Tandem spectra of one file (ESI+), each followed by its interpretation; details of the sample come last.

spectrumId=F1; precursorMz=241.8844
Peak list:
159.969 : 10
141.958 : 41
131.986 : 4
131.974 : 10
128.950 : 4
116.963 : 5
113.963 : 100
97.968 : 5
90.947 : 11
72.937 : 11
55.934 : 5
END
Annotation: Likely inorganic or metal-containing ion. Estimated probability 0.80. Elutes at 9.1 min.

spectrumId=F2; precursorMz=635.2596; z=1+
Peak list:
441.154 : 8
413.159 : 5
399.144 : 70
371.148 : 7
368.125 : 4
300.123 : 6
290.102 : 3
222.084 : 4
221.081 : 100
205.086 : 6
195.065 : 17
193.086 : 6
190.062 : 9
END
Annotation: Ion formula probably C34H39N2O10+. Estimated probability 0.74. Elutes at 9.1 min.
Candidates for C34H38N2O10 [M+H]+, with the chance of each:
  0.14 Piplartine-dimer A, COc1cc(C2C(C(=O)N3CCC=CC3=O)C(c3cc(OC)c(OC)c(OC)c3)C2C(=O)N2CCC=CC2=O)cc(OC)c1OC
  0.86 none of these
Assigned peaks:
  441.154 C24H25O8+
  413.159 C23H25O7+
  399.144 C22H23O7+
  371.148 C21H23O6+
  300.123 C17H18NO4+
  221.081 C12H13O4+
  205.086 C12H13O3+
  195.065 C10H11O4+
  193.086 C11H13O3+

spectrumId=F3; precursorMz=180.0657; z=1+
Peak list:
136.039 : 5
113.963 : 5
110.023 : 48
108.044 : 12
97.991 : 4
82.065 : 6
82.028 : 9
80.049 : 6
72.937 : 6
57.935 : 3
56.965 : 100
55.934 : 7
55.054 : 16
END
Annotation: Ion formula probably C9H10NO3+. Much of the strong signal is not assigned to this ion. Elutes at 9.0 min.

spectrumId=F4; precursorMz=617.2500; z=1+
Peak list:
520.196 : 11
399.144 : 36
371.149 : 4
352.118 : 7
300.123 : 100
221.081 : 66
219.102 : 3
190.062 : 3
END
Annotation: Ion formula probably C34H37N2O9+. Estimated probability 0.50. Elutes at 9.0 min.
Assigned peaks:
  520.196 C29H30NO8+ (C5H7NO lost)
  399.144 C22H23O7+
  352.118 C20H18NO5+
  300.123 C17H18NO4+
  221.081 C12H13O4+

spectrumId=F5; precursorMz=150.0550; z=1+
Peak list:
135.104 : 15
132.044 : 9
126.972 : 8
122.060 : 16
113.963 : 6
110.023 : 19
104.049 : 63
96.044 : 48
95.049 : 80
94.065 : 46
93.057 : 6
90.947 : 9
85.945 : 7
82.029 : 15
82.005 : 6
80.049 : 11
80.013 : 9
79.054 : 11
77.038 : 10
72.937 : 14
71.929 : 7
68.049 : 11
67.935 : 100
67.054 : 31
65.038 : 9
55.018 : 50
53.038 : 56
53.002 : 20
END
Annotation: Composition C8H8NO2+; not identified further. Estimated probability 0.98. Elutes at 8.8 min.
Assigned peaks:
  132.044 C8H6NO+ (H2O lost)
  122.060 C7H8NO+ (CO lost)
  110.023 C5H4NO2+ (C3H4 lost)
  104.049 C7H6N+ (CH2O2 lost)
  96.044 C5H6NO+ (C3H2O lost)
  95.049 C6H7O+ (C2HNO lost)
  94.065 C6H8N+ (C2O2 lost)
  82.029 C4H4NO+ (C4H4O lost)
  80.049 C5H6N+ (C3H2O2 lost)
  80.013 C4H2NO+ (C4H6O lost)
  79.054 C6H7+ (C2HNO2 lost)
  77.038 C6H5+ (C2H3NO2 lost)
  68.049 C4H6N+ (C4H2O2 lost)
  67.054 C5H7+ (C3HNO2 lost)
  65.038 C5H5+ (C3H3NO2 lost)
  55.018 C3H3O+ (C5H5NO lost)
  53.038 C4H5+ (C4H3NO2 lost)
  53.002 C3HO+ (C5H7NO lost)

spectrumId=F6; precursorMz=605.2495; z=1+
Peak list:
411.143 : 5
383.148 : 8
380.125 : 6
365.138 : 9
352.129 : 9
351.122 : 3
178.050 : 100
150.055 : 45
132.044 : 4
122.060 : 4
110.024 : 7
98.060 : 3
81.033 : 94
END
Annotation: [M+H]+ of C33H36N2O9; a weak lead is COc1ccc(C2C(C(=O)N3CCC=CC3=O)C(C(=O)N3CCC=CC3=O)C2c2cc(OC)c(OC)c(OC)c2)cc1OC or something close to it. Estimated probability 0.51. Elutes at 8.8 min.
Candidates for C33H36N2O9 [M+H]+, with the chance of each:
  0.21 COc1ccc(C2C(C(=O)N3CCC=CC3=O)C(C(=O)N3CCC=CC3=O)C2c2cc(OC)c(OC)c(OC)c2)cc1OC
  0.08 COc1ccc(C2C(C(=O)N3CCC=CC3=O)C(c3cc(OC)c(OC)c(OC)c3)C2C(=O)N2CCC=CC2=O)cc1OC
  0.71 none of these
Assigned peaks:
  411.143 C23H23O7+
  383.148 C22H23O6+
  365.138 C22H21O5+
  178.050 C9H8NO3+
  150.055 C8H8NO2+
  122.060 C7H8NO+
  110.024 C5H4NO2+
  81.033 C5H5O+

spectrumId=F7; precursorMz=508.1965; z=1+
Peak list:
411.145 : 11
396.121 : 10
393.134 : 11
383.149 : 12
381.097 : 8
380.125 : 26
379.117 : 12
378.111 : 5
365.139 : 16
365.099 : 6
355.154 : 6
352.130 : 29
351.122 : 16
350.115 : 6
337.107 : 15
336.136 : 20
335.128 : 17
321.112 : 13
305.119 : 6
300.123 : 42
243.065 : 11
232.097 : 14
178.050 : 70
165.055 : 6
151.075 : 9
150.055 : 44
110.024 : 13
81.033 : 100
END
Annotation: Small ions: 151.075 C9H11O2+, 110.024 C5H4NO2+, 81.033 C5H5O+. Elutes at 8.8 min.

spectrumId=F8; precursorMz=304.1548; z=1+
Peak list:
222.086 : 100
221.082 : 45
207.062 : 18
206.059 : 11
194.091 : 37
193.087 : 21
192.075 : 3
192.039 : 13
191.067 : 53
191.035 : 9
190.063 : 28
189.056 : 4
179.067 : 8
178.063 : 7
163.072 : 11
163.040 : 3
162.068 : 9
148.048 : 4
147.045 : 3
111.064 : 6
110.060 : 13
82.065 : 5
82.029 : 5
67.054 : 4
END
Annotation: Ion C17H22NO4+, likely [M+H]+ of C17H21NO4; structure open. Much of the strong signal is not assigned to this ion. Elutes at 8.9 min.

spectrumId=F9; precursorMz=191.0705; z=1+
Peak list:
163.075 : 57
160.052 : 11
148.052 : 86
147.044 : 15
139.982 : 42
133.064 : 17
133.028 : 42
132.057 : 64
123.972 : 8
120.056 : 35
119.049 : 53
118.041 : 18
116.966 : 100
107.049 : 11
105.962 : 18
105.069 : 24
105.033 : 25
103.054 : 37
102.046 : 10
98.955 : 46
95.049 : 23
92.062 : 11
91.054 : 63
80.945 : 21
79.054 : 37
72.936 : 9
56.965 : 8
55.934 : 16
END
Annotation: Composition C11H11O3+; not identified further. Estimated probability 1.00. Elutes at 9.0 min.
Assigned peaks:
  163.075 C10H11O2+ (CO lost)
  160.052 C10H8O2+•
  148.052 C9H8O2+•
  147.044 C9H7O2+ (C2H4O lost)
  133.064 C9H9O+ (C2H2O2 lost)
  133.028 C8H5O2+ (C3H6O lost)
  132.057 C9H8O+•
  120.056 C8H8O+•
  119.049 C8H7O+ (C3H4O2 lost)
  118.041 C8H6O+•
  107.049 C7H7O+ (C4H4O2 lost)
  105.069 C8H9+ (C3H2O3 lost)
  105.033 C7H5O+ (C4H6O2 lost)
  103.054 C8H7+ (C3H4O3 lost)
  95.049 C6H7O+ (C5H4O2 lost)
  92.062 C7H8+•
  91.054 C7H7+
  79.054 C6H7+

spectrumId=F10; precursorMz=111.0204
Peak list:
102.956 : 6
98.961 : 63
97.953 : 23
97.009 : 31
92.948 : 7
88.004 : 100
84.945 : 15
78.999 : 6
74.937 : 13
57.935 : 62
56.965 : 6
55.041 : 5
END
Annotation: Likely inorganic or metal-containing ion. Estimated probability 0.80. Elutes at 9.1 min.

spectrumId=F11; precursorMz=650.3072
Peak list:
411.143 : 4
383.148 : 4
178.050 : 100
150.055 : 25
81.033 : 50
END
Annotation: Small ions: 81.033 C5H5O+. Tentative formulas, best first: C31H50NNaO10P+ 0.17. Elutes at 8.8 min.

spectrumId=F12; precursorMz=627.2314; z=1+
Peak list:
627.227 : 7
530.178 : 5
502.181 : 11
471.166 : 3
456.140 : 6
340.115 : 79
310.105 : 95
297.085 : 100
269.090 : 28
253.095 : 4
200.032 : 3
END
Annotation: [M+Na]+ of C33H36N2O9; a weak lead is COc1ccc(C2C(C(=O)N3CCC=CC3=O)C(C(=O)N3CCC=CC3=O)C2c2cc(OC)c(OC)c(OC)c2)cc1OC or something close to it. Estimated probability 0.50. Elutes at 8.8 min.
Candidates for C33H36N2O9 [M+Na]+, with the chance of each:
  0.25 COc1ccc(C2C(C(=O)N3CCC=CC3=O)C(c3cc(OC)c(OC)c(OC)c3)C2C(=O)N2CCC=CC2=O)cc1OC
  0.14 COc1ccc(C2C(C(=O)N3CCC=CC3=O)C(C(=O)N3CCC=CC3=O)C2c2cc(OC)c(OC)c(OC)c2)cc1OC
  0.61 none of these
Assigned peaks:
  627.227 C33H36N2NaO9+ precursor
  530.178 C28H29NNaO8+ (C5H7NO lost)
  502.181 C27H29NNaO7+
  456.140 C25H23NNaO6+
  340.115 C17H19NNaO5+
  310.105 C16H17NNaO4+
  297.085 C14H14N2NaO4+
  269.090 C13H14N2NaO3+
  253.095 C13H14N2NaO2+

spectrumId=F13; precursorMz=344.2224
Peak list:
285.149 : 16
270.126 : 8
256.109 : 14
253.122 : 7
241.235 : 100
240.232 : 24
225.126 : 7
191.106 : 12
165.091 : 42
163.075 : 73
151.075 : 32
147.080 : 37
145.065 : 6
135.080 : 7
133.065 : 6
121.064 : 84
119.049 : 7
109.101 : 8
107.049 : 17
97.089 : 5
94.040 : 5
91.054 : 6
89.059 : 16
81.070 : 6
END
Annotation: Ion formula probably C21H30NO3+. Estimated probability 0.64. Elutes at 9.1 min.
Assigned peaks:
  256.109 C16H16O3+•
  225.126 C16H17O+
  191.106 C12H15O2+
  165.091 C10H13O2+
  163.075 C10H11O2+
  151.075 C9H11O2+
  147.080 C10H11O+
  145.065 C10H9O+
  135.080 C9H11O+
  133.065 C9H9O+
  121.064 C8H9O+
  119.049 C8H7O+
  109.101 C8H13+
  107.049 C7H7O+
  91.054 C7H7+
  81.070 C6H9+

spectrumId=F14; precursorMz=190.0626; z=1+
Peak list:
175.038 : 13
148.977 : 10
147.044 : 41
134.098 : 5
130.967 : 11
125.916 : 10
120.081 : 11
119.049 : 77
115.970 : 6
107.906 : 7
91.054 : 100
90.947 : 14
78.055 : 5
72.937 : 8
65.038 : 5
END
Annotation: Small ions: 91.054 C7H7+, 65.038 C5H5+. Possible markers: 91.054 (benzyl or tropylium). Tentative formulas, best first: C7H13NO3P+ 0.19. Elutes at 9.0 min.

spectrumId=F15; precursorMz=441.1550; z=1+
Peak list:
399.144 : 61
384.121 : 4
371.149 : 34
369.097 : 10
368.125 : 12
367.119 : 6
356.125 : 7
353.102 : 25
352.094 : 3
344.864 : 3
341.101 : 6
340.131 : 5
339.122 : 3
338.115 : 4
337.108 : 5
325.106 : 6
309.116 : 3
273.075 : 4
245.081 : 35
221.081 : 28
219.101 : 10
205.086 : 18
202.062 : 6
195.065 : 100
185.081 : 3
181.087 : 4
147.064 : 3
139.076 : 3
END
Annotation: Mass differences fit C2H2O to 399.144. Tentative formulas, best first: C21H27N2NaO5P+ 0.28. Elutes at 9.0 min.

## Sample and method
Organism: Piper fimbriulatum
Study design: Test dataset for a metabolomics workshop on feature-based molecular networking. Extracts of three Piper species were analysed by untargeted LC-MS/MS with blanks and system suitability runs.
Sample metadata: method: Orbitrap ID-X, LC-MS/MS
Study: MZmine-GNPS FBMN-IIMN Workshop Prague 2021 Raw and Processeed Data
Tags: Workshop, Test-Data, Non-targeted LC-MS/MS, Pepper
